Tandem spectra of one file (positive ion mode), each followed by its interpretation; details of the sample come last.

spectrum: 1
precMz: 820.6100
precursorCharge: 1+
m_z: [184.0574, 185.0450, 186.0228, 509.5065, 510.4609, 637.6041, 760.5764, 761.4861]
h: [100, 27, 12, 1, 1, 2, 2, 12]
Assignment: Best ion formula, uncertain: C48H85NO7P+. The selected precursor is its M+2 isotope peak. Retention time: 19.8 min.

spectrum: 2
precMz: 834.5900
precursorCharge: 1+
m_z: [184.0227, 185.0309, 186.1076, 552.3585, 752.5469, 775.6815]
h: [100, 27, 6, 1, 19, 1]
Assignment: Best ion formula, uncertain: C48H83NO8P+. The selected precursor is its M+2 isotope peak. Retention time: 18.7 min.

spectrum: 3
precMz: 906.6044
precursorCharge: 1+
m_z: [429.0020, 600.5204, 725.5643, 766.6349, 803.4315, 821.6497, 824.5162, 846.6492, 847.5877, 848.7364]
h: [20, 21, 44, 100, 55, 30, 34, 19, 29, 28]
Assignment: Best ion formula, uncertain: C47H89NO13P+. This ion alone may not settle the call. Retention time: 18.0 min.

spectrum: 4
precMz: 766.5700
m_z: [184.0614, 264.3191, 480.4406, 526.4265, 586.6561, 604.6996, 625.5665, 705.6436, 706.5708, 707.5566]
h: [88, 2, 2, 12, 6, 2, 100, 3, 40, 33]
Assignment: Best ion formula, uncertain: C44H81NO7P+. A better scan would help confirm this. Retention time: 20.0 min.

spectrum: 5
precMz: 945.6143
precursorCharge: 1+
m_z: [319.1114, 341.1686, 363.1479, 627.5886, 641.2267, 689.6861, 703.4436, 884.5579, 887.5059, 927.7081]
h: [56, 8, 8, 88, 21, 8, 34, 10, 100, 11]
annotation: ["C24H15O+", null, null, null, null, null, "C36H66NO10P+•", null, null, null]
Assignment: Best ion formula, uncertain: C49H90N2O13P+. This ion alone may not settle the call. Retention time: 17.3 min.

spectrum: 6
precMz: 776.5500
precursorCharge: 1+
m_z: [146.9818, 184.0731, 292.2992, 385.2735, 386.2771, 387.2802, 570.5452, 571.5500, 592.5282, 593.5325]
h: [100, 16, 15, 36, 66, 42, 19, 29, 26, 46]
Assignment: No formula scored well. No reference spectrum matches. Retention time: 20.0 min.

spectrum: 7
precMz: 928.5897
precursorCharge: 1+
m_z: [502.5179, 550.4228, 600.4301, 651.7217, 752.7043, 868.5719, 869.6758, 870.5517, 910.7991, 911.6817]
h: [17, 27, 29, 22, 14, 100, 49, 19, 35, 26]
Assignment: Best ion formula, uncertain: C49H87NO13P+. Retention time: 16.8 min.

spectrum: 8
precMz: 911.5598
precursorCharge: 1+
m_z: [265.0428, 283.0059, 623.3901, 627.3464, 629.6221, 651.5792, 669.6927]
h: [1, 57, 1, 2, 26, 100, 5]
annotation: [null, null, null, null, null, "C39H81NaO3P+", null]
Assignment: Probably PI 38:3, C47H85O13P, as [M+Na]+. A better scan would help confirm this. Retention time: 18.0 min.

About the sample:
Source: Homo sapiens
MS platform: LTQ Velos ETD
Material: blood plasma
Method: LC-MS/MS lipidomics positive mode
Clinical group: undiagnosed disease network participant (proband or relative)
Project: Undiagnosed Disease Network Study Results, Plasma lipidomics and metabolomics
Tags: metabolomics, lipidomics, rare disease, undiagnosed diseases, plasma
